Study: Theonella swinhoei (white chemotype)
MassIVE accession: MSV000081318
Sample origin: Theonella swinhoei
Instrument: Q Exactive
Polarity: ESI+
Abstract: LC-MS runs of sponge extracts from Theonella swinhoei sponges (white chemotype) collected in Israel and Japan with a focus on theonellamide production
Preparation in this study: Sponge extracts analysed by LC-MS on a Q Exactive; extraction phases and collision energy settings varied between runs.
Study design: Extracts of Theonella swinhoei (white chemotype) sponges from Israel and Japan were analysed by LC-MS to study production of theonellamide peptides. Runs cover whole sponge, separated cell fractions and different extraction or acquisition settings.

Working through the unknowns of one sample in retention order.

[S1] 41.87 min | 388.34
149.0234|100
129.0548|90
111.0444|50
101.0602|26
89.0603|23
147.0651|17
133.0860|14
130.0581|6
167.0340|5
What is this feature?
Low-mass fragments fit 111.0444 C6H7O2+, 101.0602 C5H9O2+, 89.0603 C4H9O2+. No confident formula. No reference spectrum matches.

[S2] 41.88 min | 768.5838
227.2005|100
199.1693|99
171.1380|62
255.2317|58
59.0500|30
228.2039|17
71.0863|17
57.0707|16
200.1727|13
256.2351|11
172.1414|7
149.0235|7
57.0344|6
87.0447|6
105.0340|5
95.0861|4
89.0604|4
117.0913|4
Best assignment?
Low-mass fragments fit 87.0447 C4H7O2+, 71.0863 C5H11+, 59.0500 C3H7O+, 57.0707 C4H9+, 57.0344 C3H5O+. No confident formula. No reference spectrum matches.

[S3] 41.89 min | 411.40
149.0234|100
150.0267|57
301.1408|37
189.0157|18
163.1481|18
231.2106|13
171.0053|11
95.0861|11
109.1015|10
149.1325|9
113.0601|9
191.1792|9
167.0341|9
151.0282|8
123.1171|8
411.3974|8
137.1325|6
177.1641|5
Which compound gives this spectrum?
Low-mass fragments fit 123.1171 C9H15+, 113.0601 C6H9O2+, 109.1015 C8H13+, 95.0861 C7H11+. No confident formula. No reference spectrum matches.

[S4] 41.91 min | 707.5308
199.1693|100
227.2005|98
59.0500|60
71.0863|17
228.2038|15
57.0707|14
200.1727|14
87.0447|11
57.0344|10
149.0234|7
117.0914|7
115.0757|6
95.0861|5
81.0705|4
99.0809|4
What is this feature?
Low-mass fragments fit 117.0914 C6H13O2+, 115.0757 C6H11O2+, 87.0447 C4H7O2+, 71.0863 C5H11+, 59.0500 C3H7O+, 57.0707 C4H9+, 57.0344 C3H5O+. No confident formula. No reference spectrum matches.

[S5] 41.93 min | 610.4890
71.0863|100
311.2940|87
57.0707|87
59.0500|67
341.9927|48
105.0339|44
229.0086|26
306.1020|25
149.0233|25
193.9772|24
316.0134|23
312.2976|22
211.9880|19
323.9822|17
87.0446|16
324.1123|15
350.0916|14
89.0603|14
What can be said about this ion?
Low-mass fragments fit 89.0603 C4H9O2+, 87.0446 C4H7O2+, 71.0863 C5H11+, 59.0500 C3H7O+, 57.0707 C4H9+. No confident formula. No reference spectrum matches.

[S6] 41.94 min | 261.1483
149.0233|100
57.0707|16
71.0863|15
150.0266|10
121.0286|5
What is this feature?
Low-mass fragments fit 121.0286 C7H5O2+, 71.0863 C5H11+, 57.0707 C4H9+. No confident formula. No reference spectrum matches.

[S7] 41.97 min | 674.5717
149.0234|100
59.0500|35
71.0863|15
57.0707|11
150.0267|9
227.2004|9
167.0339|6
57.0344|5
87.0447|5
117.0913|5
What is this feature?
Low-mass fragments fit 71.0863 C5H11+, 59.0500 C3H7O+, 57.0707 C4H9+, 57.0344 C3H5O+. No confident formula. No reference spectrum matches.

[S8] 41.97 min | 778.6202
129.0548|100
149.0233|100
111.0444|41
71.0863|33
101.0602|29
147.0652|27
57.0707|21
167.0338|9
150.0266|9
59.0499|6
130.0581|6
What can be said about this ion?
Low-mass fragments fit 111.0444 C6H7O2+, 101.0602 C5H9O2+, 71.0863 C5H11+, 59.0499 C3H7O+, 57.0707 C4H9+. No confident formula. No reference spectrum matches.

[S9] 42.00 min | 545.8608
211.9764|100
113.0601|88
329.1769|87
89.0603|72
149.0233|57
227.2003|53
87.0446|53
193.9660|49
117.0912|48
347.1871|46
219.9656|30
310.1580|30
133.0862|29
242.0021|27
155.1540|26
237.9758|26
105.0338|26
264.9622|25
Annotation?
Low-mass fragments fit 113.0601 C6H9O2+, 89.0603 C4H9O2+, 87.0446 C4H7O2+. No confident formula. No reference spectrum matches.

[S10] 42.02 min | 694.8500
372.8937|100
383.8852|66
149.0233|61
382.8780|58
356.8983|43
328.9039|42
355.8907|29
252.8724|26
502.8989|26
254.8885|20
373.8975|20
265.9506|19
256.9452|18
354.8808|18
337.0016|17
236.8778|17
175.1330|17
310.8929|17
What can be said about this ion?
Likely inorganic or metal-containing ion.

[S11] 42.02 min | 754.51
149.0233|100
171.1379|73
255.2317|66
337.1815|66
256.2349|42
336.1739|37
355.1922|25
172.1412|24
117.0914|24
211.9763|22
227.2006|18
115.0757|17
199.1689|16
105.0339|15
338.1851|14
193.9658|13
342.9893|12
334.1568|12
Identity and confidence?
Low-mass fragments fit 117.0914 C6H13O2+, 115.0757 C6H11O2+. No confident formula. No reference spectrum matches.

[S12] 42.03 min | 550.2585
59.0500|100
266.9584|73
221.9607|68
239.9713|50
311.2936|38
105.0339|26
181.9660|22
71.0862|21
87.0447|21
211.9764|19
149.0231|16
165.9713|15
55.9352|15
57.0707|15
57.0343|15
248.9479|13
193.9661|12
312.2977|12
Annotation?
Low-mass fragments fit 87.0447 C4H7O2+, 71.0862 C5H11+, 59.0500 C3H7O+, 57.0707 C4H9+, 57.0343 C3H5O+. No confident formula. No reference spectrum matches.

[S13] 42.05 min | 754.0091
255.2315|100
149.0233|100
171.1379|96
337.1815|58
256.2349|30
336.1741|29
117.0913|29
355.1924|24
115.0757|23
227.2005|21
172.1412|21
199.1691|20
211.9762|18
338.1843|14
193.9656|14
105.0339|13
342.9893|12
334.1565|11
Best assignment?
Low-mass fragments fit 117.0913 C6H13O2+, 115.0757 C6H11O2+. No confident formula. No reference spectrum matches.

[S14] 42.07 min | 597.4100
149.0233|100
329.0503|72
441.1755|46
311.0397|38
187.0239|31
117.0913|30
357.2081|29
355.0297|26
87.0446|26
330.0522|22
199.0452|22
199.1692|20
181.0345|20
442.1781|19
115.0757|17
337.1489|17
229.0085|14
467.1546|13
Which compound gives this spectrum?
Low-mass fragments fit 117.0913 C6H13O2+, 115.0757 C6H11O2+, 87.0446 C4H7O2+. No confident formula. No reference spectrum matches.

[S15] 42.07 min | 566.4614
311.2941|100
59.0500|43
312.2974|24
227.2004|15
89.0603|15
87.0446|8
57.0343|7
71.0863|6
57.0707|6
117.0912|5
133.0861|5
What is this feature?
Low-mass fragments fit 117.0912 C6H13O2+, 89.0603 C4H9O2+, 87.0446 C4H7O2+, 71.0863 C5H11+, 59.0500 C3H7O+, 57.0707 C4H9+, 57.0343 C3H5O+. No confident formula. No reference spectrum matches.

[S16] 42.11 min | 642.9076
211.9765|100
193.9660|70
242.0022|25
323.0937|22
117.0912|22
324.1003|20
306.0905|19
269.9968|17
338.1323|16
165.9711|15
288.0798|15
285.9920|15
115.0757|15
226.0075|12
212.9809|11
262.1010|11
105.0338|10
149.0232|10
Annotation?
Low-mass fragments fit 115.0757 C6H11O2+. No confident formula. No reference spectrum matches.

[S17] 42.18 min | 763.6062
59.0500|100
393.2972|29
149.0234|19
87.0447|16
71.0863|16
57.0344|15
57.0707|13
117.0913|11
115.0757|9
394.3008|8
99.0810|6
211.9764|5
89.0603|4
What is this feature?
Low-mass fragments fit 117.0913 C6H13O2+, 115.0757 C6H11O2+, 99.0810 C6H11O+, 87.0447 C4H7O2+, 71.0863 C5H11+, 59.0500 C3H7O+, 57.0707 C4H9+, 57.0344 C3H5O+. No confident formula. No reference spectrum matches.

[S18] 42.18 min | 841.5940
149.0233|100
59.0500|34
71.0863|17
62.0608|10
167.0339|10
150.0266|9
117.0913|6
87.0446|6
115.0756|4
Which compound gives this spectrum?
Low-mass fragments fit 117.0913 C6H13O2+, 87.0446 C4H7O2+, 71.0863 C5H11+, 62.0608 C2H8NO+, 59.0500 C3H7O+. No confident formula. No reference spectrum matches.

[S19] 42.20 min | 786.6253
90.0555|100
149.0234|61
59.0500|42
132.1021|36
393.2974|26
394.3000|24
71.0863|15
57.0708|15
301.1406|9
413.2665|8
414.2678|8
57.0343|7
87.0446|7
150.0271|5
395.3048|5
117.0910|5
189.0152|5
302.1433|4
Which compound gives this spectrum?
Low-mass fragments fit 90.0555 C3H8NO2+, 87.0446 C4H7O2+, 71.0863 C5H11+, 59.0500 C3H7O+, 57.0708 C4H9+, 57.0343 C3H5O+. No confident formula. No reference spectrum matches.

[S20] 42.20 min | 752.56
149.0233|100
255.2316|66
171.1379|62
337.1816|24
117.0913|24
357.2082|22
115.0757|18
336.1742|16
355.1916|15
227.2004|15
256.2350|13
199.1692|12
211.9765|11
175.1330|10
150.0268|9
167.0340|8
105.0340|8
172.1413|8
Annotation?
Low-mass fragments fit 117.0913 C6H13O2+, 115.0757 C6H11O2+. No confident formula. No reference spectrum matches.

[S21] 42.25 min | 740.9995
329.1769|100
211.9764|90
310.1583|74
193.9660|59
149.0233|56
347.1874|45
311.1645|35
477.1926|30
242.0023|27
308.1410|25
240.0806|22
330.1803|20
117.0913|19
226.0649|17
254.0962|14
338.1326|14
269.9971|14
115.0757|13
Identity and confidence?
Low-mass fragments fit 117.0913 C6H13O2+, 115.0757 C6H11O2+. No confident formula. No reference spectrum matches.

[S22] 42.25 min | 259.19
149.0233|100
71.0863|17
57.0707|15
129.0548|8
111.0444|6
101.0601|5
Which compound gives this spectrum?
Low-mass fragments fit 71.0863 C5H11+, 57.0707 C4H9+. No confident formula. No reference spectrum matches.

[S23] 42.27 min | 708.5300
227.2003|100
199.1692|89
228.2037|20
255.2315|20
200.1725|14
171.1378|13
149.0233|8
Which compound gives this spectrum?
No confident formula. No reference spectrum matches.

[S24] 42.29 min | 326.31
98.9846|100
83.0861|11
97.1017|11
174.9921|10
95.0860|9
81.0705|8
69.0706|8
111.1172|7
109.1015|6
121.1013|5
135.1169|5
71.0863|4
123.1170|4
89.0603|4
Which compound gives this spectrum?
Low-mass fragments fit 121.1013 C9H13+, 111.1172 C8H15+, 109.1015 C8H13+, 97.1017 C7H13+, 95.0860 C7H11+, 83.0861 C6H11+, 81.0705 C6H9+, 69.0706 C5H9+. No confident formula. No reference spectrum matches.

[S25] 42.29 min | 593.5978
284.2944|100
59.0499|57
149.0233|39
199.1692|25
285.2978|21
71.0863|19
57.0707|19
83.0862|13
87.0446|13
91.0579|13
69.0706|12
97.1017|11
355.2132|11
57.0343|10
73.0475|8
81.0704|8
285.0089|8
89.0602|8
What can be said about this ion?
Low-mass fragments fit 97.1017 C7H13+, 89.0602 C4H9O2+, 87.0446 C4H7O2+, 83.0862 C6H11+, 81.0704 C6H9+, 71.0863 C5H11+, 69.0706 C5H9+, 59.0499 C3H7O+, 57.0707 C4H9+, 57.0343 C3H5O+. No confident formula. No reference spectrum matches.
